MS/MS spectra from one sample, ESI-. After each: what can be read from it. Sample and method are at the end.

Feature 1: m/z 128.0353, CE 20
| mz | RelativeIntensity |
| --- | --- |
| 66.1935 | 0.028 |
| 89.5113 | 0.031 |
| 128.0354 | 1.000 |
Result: Ion formula C5H6NO3-; adduct and structure open. This ion alone may not settle the call. It comes off at 409 s.

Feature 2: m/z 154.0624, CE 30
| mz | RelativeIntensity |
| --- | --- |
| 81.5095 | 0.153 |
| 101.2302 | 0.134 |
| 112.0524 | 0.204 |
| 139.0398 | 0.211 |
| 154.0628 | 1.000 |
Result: Ion formula C6H8N3O2-; adduct and structure open. It comes off at 411 s.

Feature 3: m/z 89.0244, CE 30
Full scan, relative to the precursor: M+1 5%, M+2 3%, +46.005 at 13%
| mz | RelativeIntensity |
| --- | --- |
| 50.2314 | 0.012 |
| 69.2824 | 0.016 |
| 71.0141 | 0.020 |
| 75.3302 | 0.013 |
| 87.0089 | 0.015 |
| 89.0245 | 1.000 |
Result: Ion formula C3H5O3-; adduct and structure open. A better scan would help confirm this. It comes off at 411 s.

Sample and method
Acquired on: Thermo Orbitrap Exploris 120
Run type: pooled QC
Run details: material: Colon; chromatography: HILIC; Premier ZHILIC column (2.1 × 100 mm, 1.7 μm)
Study: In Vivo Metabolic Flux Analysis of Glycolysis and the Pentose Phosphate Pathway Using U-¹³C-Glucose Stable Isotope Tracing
